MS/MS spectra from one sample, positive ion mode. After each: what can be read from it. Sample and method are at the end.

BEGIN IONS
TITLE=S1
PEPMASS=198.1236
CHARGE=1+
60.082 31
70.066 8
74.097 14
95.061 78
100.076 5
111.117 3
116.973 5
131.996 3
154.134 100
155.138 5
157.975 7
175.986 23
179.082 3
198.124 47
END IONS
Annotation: Fragments with one fitting formula: 154.134 C8H16N3+, 95.061 C5H7N2+, 74.097 C4H12N+, 70.066 C4H8N+, 60.082 C3H10N+. No formula scored well. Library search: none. Retention 8.8 min.

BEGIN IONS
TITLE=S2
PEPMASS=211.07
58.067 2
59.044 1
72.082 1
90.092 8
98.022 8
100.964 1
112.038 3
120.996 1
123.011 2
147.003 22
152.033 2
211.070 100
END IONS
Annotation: Fragments with one fitting formula: 72.082 C4H10N+. No formula scored well. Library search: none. Retention 8.7 min.

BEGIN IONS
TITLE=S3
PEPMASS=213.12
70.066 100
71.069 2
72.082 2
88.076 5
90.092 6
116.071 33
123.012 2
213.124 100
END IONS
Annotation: Fragments with one fitting formula: 116.071 C5H10NO2+, 90.092 C4H12NO+, 88.076 C4H10NO+, 70.066 C4H8N+. Possible markers: 70.066 (proline immonium). No formula scored well. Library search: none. Retention 8.6 min.

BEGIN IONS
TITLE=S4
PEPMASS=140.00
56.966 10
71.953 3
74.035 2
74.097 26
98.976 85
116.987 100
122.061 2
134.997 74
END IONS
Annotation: Reads as inorganic or metal-containing ion. Estimated probability 0.80. Retention 8.2 min.

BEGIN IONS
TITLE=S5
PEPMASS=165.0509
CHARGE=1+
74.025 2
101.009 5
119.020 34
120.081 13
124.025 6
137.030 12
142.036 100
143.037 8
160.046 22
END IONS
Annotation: Probably not a sample metabolite as such: magnesium adduct ion, MgC6H9N2O2+. A better scan would help confirm this. Estimated probability 0.92. Retention 8.5 min.

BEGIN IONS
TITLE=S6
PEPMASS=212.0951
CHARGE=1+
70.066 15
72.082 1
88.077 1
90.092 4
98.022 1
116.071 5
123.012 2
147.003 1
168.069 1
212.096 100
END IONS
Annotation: Fragments with one fitting formula: 90.092 C4H12NO+, 70.066 C4H8N+. Possible markers: 70.066 (proline immonium). No formula scored well. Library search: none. Retention 8.8 min.

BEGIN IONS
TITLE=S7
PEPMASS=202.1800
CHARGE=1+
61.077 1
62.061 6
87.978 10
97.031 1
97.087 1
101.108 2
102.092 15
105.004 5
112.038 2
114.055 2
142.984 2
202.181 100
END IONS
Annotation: Fragments with one fitting formula: 102.092 C5H12NO+, 62.061 C2H8NO+. No formula scored well. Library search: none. Retention 8.1 min.

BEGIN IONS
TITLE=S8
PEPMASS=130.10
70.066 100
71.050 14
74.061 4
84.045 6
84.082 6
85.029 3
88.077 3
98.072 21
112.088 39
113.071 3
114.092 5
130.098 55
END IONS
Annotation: Fragments with one fitting formula: 84.082 C5H10N+, 84.045 C4H6NO+, 71.050 C4H7O+, 70.066 C4H8N+. Possible markers: 70.066 (proline immonium). No formula scored well. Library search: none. Retention 8.4 min.

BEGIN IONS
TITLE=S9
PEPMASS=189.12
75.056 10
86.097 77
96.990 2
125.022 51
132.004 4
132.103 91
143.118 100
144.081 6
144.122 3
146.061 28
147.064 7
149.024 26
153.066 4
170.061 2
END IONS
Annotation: No formula scored well. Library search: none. Retention 9.0 min.

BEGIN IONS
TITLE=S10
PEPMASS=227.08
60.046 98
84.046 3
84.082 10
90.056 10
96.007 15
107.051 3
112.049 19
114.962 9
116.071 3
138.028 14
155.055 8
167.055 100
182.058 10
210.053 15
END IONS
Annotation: Fragments with one fitting formula: 90.056 C3H8NO2+, 84.082 C5H10N+, 60.046 C2H6NO+. No formula scored well. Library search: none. Retention 8.5 min.

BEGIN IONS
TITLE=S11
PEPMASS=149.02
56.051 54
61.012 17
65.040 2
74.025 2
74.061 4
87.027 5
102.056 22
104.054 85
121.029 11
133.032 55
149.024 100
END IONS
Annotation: No formula scored well. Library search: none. Retention 8.5 min.

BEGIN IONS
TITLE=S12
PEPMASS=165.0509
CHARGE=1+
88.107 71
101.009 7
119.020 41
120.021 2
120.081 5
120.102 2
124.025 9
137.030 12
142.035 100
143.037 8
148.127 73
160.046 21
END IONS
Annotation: Probably not a sample metabolite as such: magnesium adduct ion, MgC6H9N2O2+. A better scan would help confirm this. Estimated probability 0.92. Retention 8.7 min.

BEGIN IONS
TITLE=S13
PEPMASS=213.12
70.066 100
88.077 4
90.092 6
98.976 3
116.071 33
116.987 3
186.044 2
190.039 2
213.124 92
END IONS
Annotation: Fragments with one fitting formula: 116.071 C5H10NO2+, 90.092 C4H12NO+, 70.066 C4H8N+. Possible markers: 70.066 (proline immonium). No formula scored well. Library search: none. Retention 8.8 min.

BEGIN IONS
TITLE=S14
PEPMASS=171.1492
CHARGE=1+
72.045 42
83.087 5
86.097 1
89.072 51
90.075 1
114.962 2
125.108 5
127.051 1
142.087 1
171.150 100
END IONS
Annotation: Fragments with one fitting formula: 125.108 C7H13N2+, 89.072 C3H9N2O+, 83.087 C6H11+, 72.045 C3H6NO+. No formula scored well. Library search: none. Retention 8.4 min.

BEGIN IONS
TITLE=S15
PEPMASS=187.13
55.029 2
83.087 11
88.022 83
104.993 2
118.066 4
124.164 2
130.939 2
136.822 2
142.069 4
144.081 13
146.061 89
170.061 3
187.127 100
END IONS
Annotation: No formula scored well. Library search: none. Retention 8.9 min.

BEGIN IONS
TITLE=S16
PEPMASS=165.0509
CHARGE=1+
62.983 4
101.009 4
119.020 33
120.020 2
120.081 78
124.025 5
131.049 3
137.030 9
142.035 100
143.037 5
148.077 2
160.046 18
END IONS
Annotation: Probably not a sample metabolite as such: magnesium adduct ion, MgC6H9N2O2+. A better scan would help confirm this. Estimated probability 0.92. Retention 8.1 min.

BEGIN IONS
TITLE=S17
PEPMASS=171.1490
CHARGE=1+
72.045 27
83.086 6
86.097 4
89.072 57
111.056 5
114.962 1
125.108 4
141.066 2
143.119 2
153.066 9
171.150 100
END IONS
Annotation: Fragments with one fitting formula: 125.108 C7H13N2+, 89.072 C3H9N2O+, 86.097 C5H12N+, 83.086 C6H11+, 72.045 C3H6NO+. No formula scored well. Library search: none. Retention 8.7 min.

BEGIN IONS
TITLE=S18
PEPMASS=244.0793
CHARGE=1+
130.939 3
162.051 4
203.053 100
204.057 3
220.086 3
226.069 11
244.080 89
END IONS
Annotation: No formula scored well. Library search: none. Retention 9.0 min.

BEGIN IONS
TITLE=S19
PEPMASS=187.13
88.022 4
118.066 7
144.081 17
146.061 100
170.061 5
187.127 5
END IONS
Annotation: No formula scored well. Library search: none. Retention 8.5 min.

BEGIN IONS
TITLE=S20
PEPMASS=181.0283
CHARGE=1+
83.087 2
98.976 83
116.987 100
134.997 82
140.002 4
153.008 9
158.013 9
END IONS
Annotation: Probably not a sample metabolite as such: calcium adduct ion, CaC6H9N2O2+. Estimated probability 0.89. Retention 8.8 min.

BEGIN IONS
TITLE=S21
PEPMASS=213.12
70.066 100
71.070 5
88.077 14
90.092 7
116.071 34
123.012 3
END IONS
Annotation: Fragments with one fitting formula: 116.071 C5H10NO2+, 90.092 C4H12NO+, 88.077 C4H10NO+. No formula scored well. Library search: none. Retention 8.5 min.

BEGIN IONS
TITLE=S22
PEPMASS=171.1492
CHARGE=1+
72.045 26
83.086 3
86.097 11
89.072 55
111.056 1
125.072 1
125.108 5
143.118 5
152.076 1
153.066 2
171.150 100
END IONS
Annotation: Fragments with one fitting formula: 125.108 C7H13N2+, 89.072 C3H9N2O+, 86.097 C5H12N+, 83.086 C6H11+, 72.045 C3H6NO+. Possible markers: 86.097 (leucine or isoleucine immonium). No formula scored well. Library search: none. Retention 8.9 min.

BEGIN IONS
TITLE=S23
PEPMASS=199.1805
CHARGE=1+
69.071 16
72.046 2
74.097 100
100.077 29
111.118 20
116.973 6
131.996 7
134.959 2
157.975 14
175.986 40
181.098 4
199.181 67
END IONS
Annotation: Fragments with one fitting formula: 111.118 C8H15+, 100.077 C5H10NO+, 74.097 C4H12N+, 69.071 C5H9+. No formula scored well. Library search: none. Retention 8.1 min.

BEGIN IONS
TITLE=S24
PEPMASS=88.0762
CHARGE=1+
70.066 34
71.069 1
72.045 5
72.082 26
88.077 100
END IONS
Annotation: Fragments with one fitting formula: 72.082 C4H10N+, 72.045 C3H6NO+, 70.066 C4H8N+. Possible markers: 70.066 (proline immonium). No formula scored well. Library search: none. Retention 8.7 min.

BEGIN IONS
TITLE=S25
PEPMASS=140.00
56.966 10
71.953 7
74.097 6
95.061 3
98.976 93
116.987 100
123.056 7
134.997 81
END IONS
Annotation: Reads as inorganic or metal-containing ion. Estimated probability 0.80. Retention 9.0 min.

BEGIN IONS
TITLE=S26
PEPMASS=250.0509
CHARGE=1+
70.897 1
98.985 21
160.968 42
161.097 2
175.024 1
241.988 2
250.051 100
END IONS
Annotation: Reads as inorganic or metal-containing ion. Estimated probability 0.80. Retention 8.7 min.

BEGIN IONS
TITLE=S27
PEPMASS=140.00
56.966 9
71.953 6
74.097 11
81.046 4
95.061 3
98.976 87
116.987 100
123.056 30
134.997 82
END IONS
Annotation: Reads as inorganic or metal-containing ion. Estimated probability 0.80. Retention 8.8 min.

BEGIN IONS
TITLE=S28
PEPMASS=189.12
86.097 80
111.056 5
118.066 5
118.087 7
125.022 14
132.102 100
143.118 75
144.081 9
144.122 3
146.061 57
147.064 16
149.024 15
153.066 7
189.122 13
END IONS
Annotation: No formula scored well. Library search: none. Retention 8.8 min.

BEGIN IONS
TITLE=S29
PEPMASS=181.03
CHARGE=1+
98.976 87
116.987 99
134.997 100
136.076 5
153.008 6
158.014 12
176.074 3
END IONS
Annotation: Probably not a sample metabolite as such: calcium adduct ion, CaC9H10Na+. Estimated probability 0.95. Retention 8.4 min.

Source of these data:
Organism: Flavobacterium_sp
Mass spectrometer: Q Exactive
Preparation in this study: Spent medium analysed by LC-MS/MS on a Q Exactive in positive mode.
Method: Q Exactive, positive mode, LC-MS/MS
Treatment: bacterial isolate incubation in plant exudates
Material: spent medium
Strain: URHB0058
Title: Avena isolates exudates uptake
Tags: Avena, isolates, exudates, uptake
